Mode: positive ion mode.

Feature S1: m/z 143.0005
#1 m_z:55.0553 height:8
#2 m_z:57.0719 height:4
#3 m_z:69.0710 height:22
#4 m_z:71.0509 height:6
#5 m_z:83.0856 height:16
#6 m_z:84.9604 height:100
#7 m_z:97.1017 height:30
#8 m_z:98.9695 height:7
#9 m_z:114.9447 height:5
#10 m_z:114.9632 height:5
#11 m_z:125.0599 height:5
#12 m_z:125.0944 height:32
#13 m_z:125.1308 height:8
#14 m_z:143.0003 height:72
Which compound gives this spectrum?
Unknown. Retention time: 280 s.

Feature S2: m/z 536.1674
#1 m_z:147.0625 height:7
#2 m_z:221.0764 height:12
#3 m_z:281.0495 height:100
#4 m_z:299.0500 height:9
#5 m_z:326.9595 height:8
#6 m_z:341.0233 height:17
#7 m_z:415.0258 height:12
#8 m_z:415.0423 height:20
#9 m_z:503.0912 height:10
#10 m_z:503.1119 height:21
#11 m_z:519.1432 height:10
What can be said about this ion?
Likely siloxane background ion. Retention time: 294 s.

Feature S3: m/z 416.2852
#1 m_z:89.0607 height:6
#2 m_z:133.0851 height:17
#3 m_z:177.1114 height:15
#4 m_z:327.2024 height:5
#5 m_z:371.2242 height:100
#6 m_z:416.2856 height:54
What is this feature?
Low-mass fragments fit 89.0607 C4H9O2+. Formula candidates: C22H42NO4S+ (95% of fragment height). Retention time: 677 s.

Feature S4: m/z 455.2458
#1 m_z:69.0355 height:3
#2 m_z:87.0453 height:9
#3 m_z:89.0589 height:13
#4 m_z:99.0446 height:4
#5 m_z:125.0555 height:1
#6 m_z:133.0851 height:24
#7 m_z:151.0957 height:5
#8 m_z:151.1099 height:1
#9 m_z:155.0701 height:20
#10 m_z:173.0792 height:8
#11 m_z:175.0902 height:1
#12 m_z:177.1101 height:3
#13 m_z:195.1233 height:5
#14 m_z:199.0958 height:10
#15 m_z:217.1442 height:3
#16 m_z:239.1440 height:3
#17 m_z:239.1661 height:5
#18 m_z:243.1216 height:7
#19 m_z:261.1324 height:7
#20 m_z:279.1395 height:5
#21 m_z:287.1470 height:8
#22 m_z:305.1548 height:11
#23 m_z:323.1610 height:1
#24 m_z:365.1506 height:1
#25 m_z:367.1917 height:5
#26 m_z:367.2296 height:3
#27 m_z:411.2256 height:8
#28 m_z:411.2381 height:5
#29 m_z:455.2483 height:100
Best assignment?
Ion C20H39O11+, likely [M+H]+ of C20H38O11; structure open. Retention time: 697 s.
Assigned peaks: 69.0355 = C4H5O+; 87.0453 = C4H7O2+; 89.0589 = C4H9O2+; 99.0446 = C5H7O2+; 133.0851 = C6H13O3+; 151.0957 = C6H15O4+; 155.0701 = C8H11O3+; 173.0792 = C8H13O4+; 195.1233 = C8H19O5+; 199.0958 = C10H15O4+; 217.1442 = C11H21O4+; 239.1440 = C17H19O+; 239.1661 = C14H23O3+; 243.1216 = C12H19O5+; 261.1324 = C12H21O6+; 367.2296 = C17H35O8+ (C3H4O3 lost); 411.2256 = C18H35O10+ (C2H4O lost); 455.2483 = C20H39O11+ (precursor)

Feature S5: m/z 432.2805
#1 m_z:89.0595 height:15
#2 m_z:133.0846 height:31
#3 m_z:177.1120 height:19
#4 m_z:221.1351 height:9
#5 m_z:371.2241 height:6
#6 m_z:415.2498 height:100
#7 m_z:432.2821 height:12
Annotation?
[M+NH4]+ of C18H38O10, probably Nonaethylene glycol, OCCOCCOCCOCCOCCOCCOCCOCCOCCO. Likely class: Organooxygen compounds. Retention time: 699 s.
Possible structures for C18H38O10 [M+NH4]+ (probability): Nonaethylene glycol, OCCOCCOCCOCCOCCOCCOCCOCCOCCO, p=0.86; something else, p=0.14
Assigned peaks: 89.0595 = C4H9O2+ (*CCOCCO); 133.0846 = C6H13O3+ (*CCOCCOCCO); 177.1120 = C8H17O4+ (*CCOCCOCCOCCO); 221.1351 = C17H17+; 371.2241 = C16H35O9+ (*OCCOCCOCCOCCOCCOCCOCCOCCO); 415.2498 = C18H39O10+ (NH3 lost); 432.2821 = C18H42NO10+ (precursor)

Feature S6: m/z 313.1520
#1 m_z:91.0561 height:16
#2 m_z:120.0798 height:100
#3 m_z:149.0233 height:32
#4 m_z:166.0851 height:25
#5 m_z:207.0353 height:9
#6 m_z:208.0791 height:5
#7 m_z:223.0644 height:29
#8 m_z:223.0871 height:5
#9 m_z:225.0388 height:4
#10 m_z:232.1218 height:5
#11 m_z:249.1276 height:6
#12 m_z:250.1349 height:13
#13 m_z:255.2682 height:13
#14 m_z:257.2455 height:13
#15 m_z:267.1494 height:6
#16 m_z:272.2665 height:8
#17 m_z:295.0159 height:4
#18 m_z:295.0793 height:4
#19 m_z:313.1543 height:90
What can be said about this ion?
Formula candidates: C18H21N2O3+ (63% of fragment height). Top candidate: [M+H]+ of C18H20N2O3. Assuming C18H21N2O3+: assigned ions: 267.1494 C17H19N2O+, 223.0871 C14H11N2O+, 166.0851 C9H12NO2+, 149.0233 C8H5O3+, 120.0798 C8H10N+, 91.0561 C7H7+. Retention time: 729 s.

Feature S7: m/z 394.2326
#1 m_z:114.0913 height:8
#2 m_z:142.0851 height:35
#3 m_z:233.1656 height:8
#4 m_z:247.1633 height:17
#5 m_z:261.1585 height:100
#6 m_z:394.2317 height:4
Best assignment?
Ion C20H32N3O5+, likely [M+H]+ of C20H31N3O5; structure open. Likely class: Carboxylic acids and derivatives. Retention time: 731 s.
Assigned peaks: 114.0913 = C6H12NO+; 142.0851 = C7H12NO2+; 233.1656 = C14H21N2O+; 247.1633 = C11H23N2O4+; 261.1585 = C15H21N2O2+; 394.2317 = C20H32N3O5+ (precursor)

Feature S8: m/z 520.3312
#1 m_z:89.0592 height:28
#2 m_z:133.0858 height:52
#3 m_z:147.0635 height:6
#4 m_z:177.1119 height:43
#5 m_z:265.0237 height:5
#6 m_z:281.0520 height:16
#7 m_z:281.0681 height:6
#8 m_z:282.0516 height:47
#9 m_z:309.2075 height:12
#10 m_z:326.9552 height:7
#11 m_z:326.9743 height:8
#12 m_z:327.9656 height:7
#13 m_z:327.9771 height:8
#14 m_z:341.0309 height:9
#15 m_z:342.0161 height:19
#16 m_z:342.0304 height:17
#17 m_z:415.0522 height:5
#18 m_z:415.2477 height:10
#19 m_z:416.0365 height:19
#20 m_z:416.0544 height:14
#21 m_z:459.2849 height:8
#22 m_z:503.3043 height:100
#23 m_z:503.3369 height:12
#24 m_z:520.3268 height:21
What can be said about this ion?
[M+NH4]+ of C22H46O12, probably undecaethylene glycol, OCCOCCOCCOCCOCCOCCOCCOCCOCCOCCOCCO. Likely class: Organooxygen compounds. Retention time: 734 s.
Possible structures for C22H46O12 [M+NH4]+ (probability): undecaethylene glycol, OCCOCCOCCOCCOCCOCCOCCOCCOCCOCCOCCO, p=0.83; something else, p=0.17
Assigned peaks: 89.0592 = C4H9O2+ (*CCOCCO); 133.0858 = C6H13O3+ (*CCOCCOCCO); 177.1119 = C8H17O4+ (*CCOCCOCCOCCO); 459.2849 = C20H43O11+ (*OCCOCCOCCOCCOCCOCCOCCOCCOCCOCCO); 503.3043 = C22H47O12+ (NH3 lost)

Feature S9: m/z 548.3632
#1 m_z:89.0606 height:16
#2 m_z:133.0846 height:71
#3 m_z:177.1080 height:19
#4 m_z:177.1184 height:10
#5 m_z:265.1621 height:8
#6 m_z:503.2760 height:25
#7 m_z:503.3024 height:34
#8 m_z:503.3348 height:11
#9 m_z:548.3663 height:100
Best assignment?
Ion C24H54NO12+, likely [M+NH4]+ of C24H50O12; structure open. Likely class: Organooxygen compounds. Retention time: 735 s.
Possible structures for C24H50O12 [M+NH4]+ (probability): CCOCCOCCOCCOCCOCCOCCOCCOCCOCCOCCOCCO (in silico), p=0.17; something else, p=0.83
Assigned peaks: 89.0606 = C4H9O2+; 133.0846 = C6H13O3+; 503.3024 = C22H47O12+ (C2H7N lost); 548.3663 = C24H54NO12+ (precursor)

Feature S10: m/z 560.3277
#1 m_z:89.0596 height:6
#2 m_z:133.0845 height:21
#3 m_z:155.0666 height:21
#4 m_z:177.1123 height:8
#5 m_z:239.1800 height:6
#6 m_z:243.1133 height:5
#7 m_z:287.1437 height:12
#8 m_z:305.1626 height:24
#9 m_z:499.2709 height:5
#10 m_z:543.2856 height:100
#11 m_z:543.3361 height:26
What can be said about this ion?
Ion formula probably C24H50NO13+. Another ion of the same compound would help confirm this. Retention time: 735 s.

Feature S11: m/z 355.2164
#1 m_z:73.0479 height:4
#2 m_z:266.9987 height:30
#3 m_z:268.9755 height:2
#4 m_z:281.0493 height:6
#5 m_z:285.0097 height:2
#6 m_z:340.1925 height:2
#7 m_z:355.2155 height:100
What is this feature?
Likely siloxane background ion. Retention time: 739 s.

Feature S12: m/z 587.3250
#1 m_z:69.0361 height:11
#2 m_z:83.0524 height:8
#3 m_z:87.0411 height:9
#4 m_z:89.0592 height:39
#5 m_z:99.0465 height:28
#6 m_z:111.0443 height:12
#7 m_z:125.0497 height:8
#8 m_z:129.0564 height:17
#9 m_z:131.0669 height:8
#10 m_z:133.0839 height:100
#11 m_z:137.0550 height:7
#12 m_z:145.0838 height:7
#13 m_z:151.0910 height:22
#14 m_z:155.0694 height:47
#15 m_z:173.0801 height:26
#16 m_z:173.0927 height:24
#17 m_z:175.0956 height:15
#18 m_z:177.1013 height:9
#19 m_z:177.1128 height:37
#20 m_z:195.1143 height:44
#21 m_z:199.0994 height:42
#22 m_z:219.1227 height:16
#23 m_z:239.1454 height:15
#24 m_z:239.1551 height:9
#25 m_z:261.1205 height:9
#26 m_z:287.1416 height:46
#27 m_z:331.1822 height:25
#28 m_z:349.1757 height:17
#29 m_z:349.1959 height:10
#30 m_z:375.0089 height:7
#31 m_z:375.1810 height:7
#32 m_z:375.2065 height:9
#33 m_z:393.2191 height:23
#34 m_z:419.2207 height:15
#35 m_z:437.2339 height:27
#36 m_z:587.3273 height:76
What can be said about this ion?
Ion formula probably C26H51O14+. A better scan would help confirm this. Retention time: 748 s.

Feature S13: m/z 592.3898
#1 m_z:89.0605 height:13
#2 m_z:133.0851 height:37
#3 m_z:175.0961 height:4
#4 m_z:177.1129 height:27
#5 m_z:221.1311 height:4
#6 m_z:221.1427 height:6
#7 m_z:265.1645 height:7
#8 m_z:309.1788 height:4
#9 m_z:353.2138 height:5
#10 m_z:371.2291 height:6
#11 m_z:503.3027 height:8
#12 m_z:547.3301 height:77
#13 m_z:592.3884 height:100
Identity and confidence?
Ion C26H58NO13+, likely [M+NH4]+ of C26H54O13; structure open. Likely class: Organooxygen compounds. Retention time: 749 s.
Possible structures for C26H54O13 [M+NH4]+ (probability): CCOCCOCCOCCOCCOCCOCCOCCOCCOCCOCCOCCOCCO, p=0.45; OCCOCCOCCOCCOCCOCCCCOCCOCCOCCOCCOCCOCCO, p=0.22; something else, p=0.33
Assigned peaks: 89.0605 = C4H9O2+; 133.0851 = C6H13O3+; 175.0961 = C8H15O4+; 177.1129 = C8H17O4+; 221.1311 = C17H17+; 265.1645 = C12H25O6+; 371.2291 = C16H35O9+; 503.3027 = C22H47O12+ (C4H11NO lost); 547.3301 = C24H51O13+ (C2H7N lost); 592.3884 = C26H58NO13+ (precursor)

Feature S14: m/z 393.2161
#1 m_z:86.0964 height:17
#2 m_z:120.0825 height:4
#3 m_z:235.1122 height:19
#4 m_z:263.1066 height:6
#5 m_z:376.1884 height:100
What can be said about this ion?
Precursor loses NH3 to 376.1884. Formula candidates: C24H29N2O3+ (69% of fragment height); C16H33N4O5S+ (75% of fragment height). Assuming C24H29N2O3+: main product ions: 376.1884 C24H26NO3+, 263.1066 C18H15O2+, 235.1122 C17H15O+, 120.0825 C8H10N+, 86.0964 C5H12N+. Retention time: 771 s.

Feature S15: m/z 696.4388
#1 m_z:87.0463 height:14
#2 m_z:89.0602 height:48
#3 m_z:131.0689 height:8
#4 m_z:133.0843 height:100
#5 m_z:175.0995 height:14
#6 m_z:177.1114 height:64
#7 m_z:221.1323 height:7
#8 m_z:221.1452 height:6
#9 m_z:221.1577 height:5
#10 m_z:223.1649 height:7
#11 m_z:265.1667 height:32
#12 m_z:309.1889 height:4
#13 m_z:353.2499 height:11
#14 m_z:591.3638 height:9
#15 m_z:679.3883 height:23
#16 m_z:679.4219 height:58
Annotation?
Ion formula probably C30H66NO16+. A better scan would help confirm this. Retention time: 788 s.

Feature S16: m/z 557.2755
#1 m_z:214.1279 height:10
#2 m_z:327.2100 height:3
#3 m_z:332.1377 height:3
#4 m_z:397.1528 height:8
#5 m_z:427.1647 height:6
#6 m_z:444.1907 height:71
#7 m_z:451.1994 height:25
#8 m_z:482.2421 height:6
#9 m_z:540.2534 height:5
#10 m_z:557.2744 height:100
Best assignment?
Ion formula probably C24H41N6O7S+. Likely class: Carboxylic acids and derivatives. Retention time: 791 s.
Assigned peaks: 444.1907 = C18H30N5O6S+; 482.2421 = C22H36N5O5S+ (C2H5NO2 lost); 540.2534 = C24H38N5O7S+ (NH3 lost); 557.2744 = C24H41N6O7S+ (precursor)

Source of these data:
MS platform: TripleTOF 5600
Sample metadata: method: TripleTOF 5600+ positive, Phenyl-Hexyl nanoLC; run type: blank
Data set: Untargeted Metabolomics of cell-free extracts from Aspergillus sydowii grown under low- and high-salt conditions
Tags: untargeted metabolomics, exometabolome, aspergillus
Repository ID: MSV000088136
